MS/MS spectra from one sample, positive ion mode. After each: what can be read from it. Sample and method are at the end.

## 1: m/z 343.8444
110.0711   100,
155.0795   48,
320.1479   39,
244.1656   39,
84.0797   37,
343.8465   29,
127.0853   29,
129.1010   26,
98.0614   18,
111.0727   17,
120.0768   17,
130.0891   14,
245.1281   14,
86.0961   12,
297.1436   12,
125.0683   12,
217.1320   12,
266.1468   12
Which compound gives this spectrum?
Low-mass fragments fit 110.0711 C5H8N3+, 86.0961 C5H12N+. Possible markers: 110.0711 (histidine immonium). Formula: undetermined. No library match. tR 49 s.

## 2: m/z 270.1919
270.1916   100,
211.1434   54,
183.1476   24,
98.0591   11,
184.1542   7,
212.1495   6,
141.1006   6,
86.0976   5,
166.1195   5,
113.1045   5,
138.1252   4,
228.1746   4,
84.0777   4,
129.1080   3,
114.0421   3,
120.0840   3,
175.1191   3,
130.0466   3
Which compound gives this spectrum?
Tentatively cyclo(L-Leu-Arg), CC(C)CC1NC(=O)C(CCCNC(=N)N)NC1=O or a related isomer (C12H23N5O2, [M+H]+). Class: Carboxylic acids and derivatives. Confidence 0.59. tR 50 s.
Annotated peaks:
- 98.0591: C5H8NO+
- 175.1191: C6H15N4O2+ loss of C6H9N
- 183.1476: C10H19N2O+ loss of C2H5N3O
- 184.1542: C8H18N5+ loss of C4H6O2
- 211.1434: C11H19N2O2+ loss of CH5N3
- 270.1916: C12H24N5O2+ (precursor)
Candidates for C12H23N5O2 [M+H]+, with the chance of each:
- cyclo(L-Leu-Arg), CC(C)CC1NC(=O)C(CCCNC(=N)N)NC1=O: 0.59
- CCC(C)C1NC(=O)C(CCCNC(=N)N)NC1=O (in silico): 0.05
- not listed: 0.36

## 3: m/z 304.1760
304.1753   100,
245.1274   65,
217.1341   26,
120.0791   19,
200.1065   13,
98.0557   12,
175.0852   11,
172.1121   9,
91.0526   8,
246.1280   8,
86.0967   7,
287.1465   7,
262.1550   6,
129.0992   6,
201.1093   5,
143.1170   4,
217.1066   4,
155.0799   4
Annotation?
Tentatively N=C(N)NCCCC1NC(=O)C(Cc2ccccc2)NC1=O or a related isomer (C15H21N5O2, [M+H]+). A better scan would help confirm this. Confidence 0.65. tR 51 s.
Annotated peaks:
- 86.0967: C5H12N+
- 143.1170: C7H15N2O+
- 172.1121: C12H14N+
- 175.0852: C10H11N2O+
- 200.1065: C13H14NO+
- 217.1066: C11H13N4O+ loss of C4H9NO
- 245.1274: C14H17N2O2+ loss of CH5N3
- 262.1550: C14H20N3O2+ loss of CH2N2
- 304.1753: C15H22N5O2+ (precursor)
Candidates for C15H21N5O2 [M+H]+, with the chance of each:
- N=C(N)NCCCC1NC(=O)C(Cc2ccccc2)NC1=O: 0.65
- not listed: 0.35

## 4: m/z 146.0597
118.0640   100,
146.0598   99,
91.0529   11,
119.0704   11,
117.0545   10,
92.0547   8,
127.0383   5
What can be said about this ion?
Composition C9H8NO+; not identified further. A better scan would help confirm this. Confidence 0.96. tR 51 s.
Annotated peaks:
- 118.0640: C8H8N+ loss of CO
- 146.0598: C9H8NO+ (precursor)

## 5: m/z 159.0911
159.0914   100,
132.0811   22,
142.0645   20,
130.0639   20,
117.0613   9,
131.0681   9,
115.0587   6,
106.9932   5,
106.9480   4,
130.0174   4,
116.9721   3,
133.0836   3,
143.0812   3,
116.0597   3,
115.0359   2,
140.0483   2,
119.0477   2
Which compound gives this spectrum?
Ion C10H11N2+, likely [M+H]+ of C10H10N2; structure open. Class: Indoles and derivatives. A better scan would help confirm this. Confidence 0.87. tR 53 s.
Annotated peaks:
- 130.0639: C9H8N+ loss of CH3N
- 132.0811: C9H10N+ loss of HCN
- 142.0645: C10H8N+ loss of NH3
- 159.0914: C10H11N2+ (precursor)
Candidates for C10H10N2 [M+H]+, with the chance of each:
- 1,2,3,4-tetrahydropyrrolo[2,3-b]indole, c1ccc2c3c([nH]c2c1)NCC3: 0.35
- 3-(aziridin-2-yl)-1H-indole, c1ccc2c(C3CN3)c[nH]c2c1: 0.13
- 2-(1H-indol-3-yl)ethanimine, N=CCc1c[nH]c2ccccc12: 0.07
- not listed: 0.45

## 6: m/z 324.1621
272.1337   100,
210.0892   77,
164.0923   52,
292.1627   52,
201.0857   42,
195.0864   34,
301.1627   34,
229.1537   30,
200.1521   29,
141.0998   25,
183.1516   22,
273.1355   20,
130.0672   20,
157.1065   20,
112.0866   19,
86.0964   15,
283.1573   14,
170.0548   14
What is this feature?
Low-mass fragments fit 170.0548 C6H8N3O3+, 112.0866 C5H10N3+, 86.0964 C5H12N+. Formula: undetermined. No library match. tR 55 s.

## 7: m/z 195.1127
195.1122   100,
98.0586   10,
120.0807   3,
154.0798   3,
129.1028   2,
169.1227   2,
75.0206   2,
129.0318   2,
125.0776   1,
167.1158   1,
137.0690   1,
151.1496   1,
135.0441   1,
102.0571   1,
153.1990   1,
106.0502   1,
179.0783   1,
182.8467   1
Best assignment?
Composition C10H15N2O2+; not identified further. A better scan would help confirm this. tR 56 s.

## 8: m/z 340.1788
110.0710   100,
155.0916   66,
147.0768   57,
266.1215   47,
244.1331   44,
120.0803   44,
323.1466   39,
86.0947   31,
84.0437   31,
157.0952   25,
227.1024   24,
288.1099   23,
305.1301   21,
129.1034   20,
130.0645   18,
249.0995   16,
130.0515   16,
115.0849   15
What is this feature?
Low-mass fragments fit 155.0916 C6H11N4O+, 130.0645 C9H8N+, 110.0710 C5H8N3+, 84.0437 C4H6NO+. Possible markers: 130.0645 (indole methylene), 110.0710 (histidine immonium), 84.0437 (glutamate or glutamine fragment). Formula: undetermined. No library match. tR 57 s.

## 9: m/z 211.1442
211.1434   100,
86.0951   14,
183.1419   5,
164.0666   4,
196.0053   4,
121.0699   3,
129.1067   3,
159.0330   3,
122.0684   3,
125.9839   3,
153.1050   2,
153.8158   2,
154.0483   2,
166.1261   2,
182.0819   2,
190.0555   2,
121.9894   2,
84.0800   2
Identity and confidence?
Ion formula probably C11H19N2O2+. tR 58 s.

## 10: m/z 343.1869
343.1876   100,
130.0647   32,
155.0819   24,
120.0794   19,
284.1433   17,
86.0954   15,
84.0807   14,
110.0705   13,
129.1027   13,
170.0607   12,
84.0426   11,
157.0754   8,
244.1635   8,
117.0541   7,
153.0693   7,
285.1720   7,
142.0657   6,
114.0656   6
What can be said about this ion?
Tentatively NC(N)=NCCCC1NC(=O)C(Cc2c[nH]c3ccccc23)NC1=O or a related isomer (C17H22N6O2, [M+H]+). Class: Indoles and derivatives. A better scan would help confirm this. Confidence 0.52. tR 58 s.
Annotated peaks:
- 84.0807: C5H10N+
- 86.0954: C5H12N+
- 110.0705: C5H8N3+
- 114.0656: C4H8N3O+
- 129.1027: C6H13N2O+
- 130.0647: C9H8N+
- 153.0693: C12H9+
- 155.0819: C7H11N2O2+
- 157.0754: C10H9N2+
- 343.1876: C17H23N6O2+ (precursor)
Candidates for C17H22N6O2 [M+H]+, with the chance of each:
- NC(N)=NCCCC1NC(=O)C(Cc2c[nH]c3ccccc23)NC1=O: 0.52
- not listed: 0.48

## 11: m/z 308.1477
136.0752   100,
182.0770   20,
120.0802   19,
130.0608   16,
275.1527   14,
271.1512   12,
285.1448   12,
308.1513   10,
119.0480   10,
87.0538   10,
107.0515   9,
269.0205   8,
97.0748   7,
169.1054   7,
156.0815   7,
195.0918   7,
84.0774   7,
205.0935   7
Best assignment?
Ion C16H22NO5+, likely [M+H]+ of C16H21NO5; structure open. A better scan would help confirm this. Confidence 0.72. tR 60 s.
Annotated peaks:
- 119.0480: C8H7O+
- 136.0752: C8H10NO+
- 308.1513: C16H22NO5+ (precursor)
Candidates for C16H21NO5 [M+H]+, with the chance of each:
- 3-(4-hydroxyphenyl)-2-(3-oxoheptanoylamino)propanoic acid, CCCCC(=O)CC(=O)NC(Cc1ccc(O)cc1)C(=O)O: 0.24
- not listed: 0.76

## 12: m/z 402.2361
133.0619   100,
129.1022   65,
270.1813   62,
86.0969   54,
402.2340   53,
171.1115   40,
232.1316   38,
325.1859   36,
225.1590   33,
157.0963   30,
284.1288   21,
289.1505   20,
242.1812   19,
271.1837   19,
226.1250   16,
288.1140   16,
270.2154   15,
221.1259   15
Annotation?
Ion formula probably C17H32N5O6+. A better scan would help confirm this. Confidence 0.65. tR 63 s.
Annotated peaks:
- 86.0969: C5H12N+
- 129.1022: C6H13N2O+
- 157.0963: C7H13N2O2+
- 171.1115: C8H15N2O2+
- 225.1590: C12H21N2O2+
- 232.1316: C14H18NO2+
- 289.1505: C11H21N4O5+
- 325.1859: C15H25N4O4+ loss of C2H7NO2
- 402.2340: C17H32N5O6+ (precursor)

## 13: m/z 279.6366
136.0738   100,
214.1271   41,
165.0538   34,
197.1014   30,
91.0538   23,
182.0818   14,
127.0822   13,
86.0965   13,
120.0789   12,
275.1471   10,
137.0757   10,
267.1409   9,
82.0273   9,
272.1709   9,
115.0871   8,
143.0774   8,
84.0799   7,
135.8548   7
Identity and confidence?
Formula: undetermined. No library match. tR 64 s.

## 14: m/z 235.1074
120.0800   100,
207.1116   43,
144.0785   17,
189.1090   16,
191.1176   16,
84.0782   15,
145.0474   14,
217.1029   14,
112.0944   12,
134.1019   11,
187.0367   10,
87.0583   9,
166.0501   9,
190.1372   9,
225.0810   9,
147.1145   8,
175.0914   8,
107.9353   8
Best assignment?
Ion C12H15N2O3+, likely [M+H]+ of C12H14N2O3; structure open. Confidence 0.82. tR 65 s.
Annotated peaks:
- 166.0501: C8H8NO3+ loss of C4H7N
- 191.1176: C11H15N2O+ loss of CO2
- 207.1116: C11H15N2O2+ loss of CO
Candidates, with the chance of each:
- CYCLO(-PHE-SER), O=C1NC(Cc2ccccc2)C(=O)NC1CO as [M+H]+: 0.10
- Ser-phe, NC(CO)C(=O)NC(Cc1ccccc1)C(=O)O as [M+H-H2O]+: 0.05
- not listed: 0.85

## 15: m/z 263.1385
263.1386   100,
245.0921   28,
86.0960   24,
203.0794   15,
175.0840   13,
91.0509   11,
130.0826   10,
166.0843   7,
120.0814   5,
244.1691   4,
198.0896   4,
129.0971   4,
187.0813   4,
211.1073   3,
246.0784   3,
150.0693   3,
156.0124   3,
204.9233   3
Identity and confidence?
Ion formula probably C14H19N2O3+. A better scan would help confirm this. tR 66 s.

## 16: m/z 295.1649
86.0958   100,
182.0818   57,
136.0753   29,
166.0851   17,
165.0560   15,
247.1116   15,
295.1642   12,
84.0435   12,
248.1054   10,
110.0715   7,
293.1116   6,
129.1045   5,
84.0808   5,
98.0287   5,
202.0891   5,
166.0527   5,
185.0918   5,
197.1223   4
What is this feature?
Tentatively H-Leu-Tyr-OH, CC(C)CC(N)C(=O)NC(Cc1ccc(O)cc1)C(=O)O or a related isomer (C15H22N2O4, [M+H]+). Class: Carboxylic acids and derivatives. Confidence 0.58. tR 67 s.
Annotated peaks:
- 84.0435: C4H6NO+
- 84.0808: C5H10N+
- 86.0958: C5H12N+
- 136.0753: C8H10NO+
- 165.0560: C12H7N+•
- 166.0851: C9H12NO2+
- 185.0918: C8H13N2O3+
- 295.1642: C15H23N2O4+ (precursor)
Candidates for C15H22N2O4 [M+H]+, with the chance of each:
- H-Leu-Tyr-OH, CC(C)CC(N)C(=O)NC(Cc1ccc(O)cc1)C(=O)O: 0.43
- Ile-Tyr, CCC(C)C(N)C(=O)NC(Cc1ccc(O)cc1)C(=O)O: 0.12
- 2-(2-aminohexanoylamino)-3-(4-hydroxyphenyl)propanoic acid, CCCCC(N)C(=O)NC(Cc1ccc(O)cc1)C(=O)O (in silico): 0.03
- not listed: 0.42

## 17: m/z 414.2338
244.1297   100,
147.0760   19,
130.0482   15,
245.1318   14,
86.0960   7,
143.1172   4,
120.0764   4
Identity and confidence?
Ion C18H32N5O6+, likely [M+H]+ of C18H31N5O6; structure open. A better scan would help confirm this. Confidence 0.86. tR 69 s.
Annotated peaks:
- 86.0960: C5H12N+
- 147.0760: C5H11N2O3+
Candidates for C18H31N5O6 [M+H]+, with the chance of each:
- CCC(C)C(NC(=O)CN)C(=O)N1CCCC1C(=O)NC(CCC(N)=O)C(=O)O (in silico): 0.09
- CC(C)CC(NC(=O)CN)C(=O)N1CCCC1C(=O)NC(CCC(N)=O)C(=O)O (in silico): 0.04
- not listed: 0.87

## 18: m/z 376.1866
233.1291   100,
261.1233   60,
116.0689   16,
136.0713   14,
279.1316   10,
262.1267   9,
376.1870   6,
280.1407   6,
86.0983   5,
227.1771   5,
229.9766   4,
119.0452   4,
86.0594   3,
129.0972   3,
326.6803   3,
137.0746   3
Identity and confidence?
Composition C19H26N3O5+; not identified further. A better scan would help confirm this. tR 70 s.

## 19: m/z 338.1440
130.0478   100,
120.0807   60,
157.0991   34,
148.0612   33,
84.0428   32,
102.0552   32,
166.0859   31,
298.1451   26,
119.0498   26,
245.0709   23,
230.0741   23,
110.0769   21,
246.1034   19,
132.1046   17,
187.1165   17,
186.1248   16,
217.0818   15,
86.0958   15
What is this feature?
Low-mass fragments fit 148.0612 C6H6N5+, 86.0958 C5H12N+. Formula: undetermined. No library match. tR 71 s.

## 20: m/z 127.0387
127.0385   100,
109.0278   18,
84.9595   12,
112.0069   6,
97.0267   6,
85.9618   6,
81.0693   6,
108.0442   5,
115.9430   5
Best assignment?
Composition C6H7O3+; not identified further. tR 75 s.

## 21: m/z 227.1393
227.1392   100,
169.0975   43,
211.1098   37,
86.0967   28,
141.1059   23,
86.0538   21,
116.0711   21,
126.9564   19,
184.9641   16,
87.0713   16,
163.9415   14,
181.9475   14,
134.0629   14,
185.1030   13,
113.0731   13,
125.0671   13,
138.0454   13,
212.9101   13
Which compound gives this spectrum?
Ion formula probably C11H19N2O3+. A better scan would help confirm this. tR 75 s.

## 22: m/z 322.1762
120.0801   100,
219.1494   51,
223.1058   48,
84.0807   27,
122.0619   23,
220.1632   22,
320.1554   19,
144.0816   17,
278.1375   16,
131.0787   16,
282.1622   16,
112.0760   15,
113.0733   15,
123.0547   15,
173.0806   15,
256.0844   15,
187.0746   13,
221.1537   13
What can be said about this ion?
Ion C16H24N3O4+, likely [M+H]+ of C16H23N3O4; structure open. tR 75 s.

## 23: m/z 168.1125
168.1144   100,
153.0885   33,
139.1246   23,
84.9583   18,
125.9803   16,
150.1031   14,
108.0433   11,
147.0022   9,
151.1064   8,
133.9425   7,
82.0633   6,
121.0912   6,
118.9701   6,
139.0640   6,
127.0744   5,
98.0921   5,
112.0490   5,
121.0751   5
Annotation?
Mass differences fit C4H8 to 112.0490. Low-mass fragments fit 121.0751 C7H9N2+. Formula: undetermined. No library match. tR 77 s.

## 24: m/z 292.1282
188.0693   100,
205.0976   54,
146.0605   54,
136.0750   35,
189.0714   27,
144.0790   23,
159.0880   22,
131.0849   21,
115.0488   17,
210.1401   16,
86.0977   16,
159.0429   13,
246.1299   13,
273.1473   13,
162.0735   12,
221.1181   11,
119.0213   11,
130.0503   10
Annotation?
Composition C14H18N3O4+; not identified further. A better scan would help confirm this. tR 78 s.

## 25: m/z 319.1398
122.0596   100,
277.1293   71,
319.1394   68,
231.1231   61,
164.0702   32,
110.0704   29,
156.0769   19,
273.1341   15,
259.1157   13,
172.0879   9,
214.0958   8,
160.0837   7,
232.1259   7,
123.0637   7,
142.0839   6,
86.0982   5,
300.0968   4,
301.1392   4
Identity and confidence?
Ion C15H19N4O4+, likely [M+H]+ of C15H18N4O4; structure open. Class: Carboxylic acids and derivatives. Confidence 0.90. tR 78 s.
Annotated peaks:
- 110.0704: C5H8N3+
- 122.0596: C7H8NO+
- 156.0769: C6H10N3O2+
- 164.0702: C9H10NO2+
- 214.0958: C12H12N3O+
- 231.1231: C12H15N4O+ loss of C3H4O3
- 273.1341: C14H17N4O2+ loss of CH2O2
- 277.1293: C13H17N4O3+ loss of C2H2O
- 319.1394: C15H19N4O4+ (precursor)
Candidates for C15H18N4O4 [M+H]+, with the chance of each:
- CC(=O)c1cccn1CCC(=O)NC(Cc1cnc[nH]1)C(=O)O (in silico): 0.17
- not listed: 0.83

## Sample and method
Species named by the depositors: Homo sapiens
MS platform: maXis
Study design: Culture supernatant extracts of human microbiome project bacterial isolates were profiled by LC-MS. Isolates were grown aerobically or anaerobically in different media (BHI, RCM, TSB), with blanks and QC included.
Material: culture supernatant
Medium: reinforced clostridial medium
Extract: SPE, 100% methanol elution
Method: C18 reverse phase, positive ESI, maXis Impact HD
Setting: aerobic
Strain: Streptococcus downei F0415
Dataset: HMP cultures full set
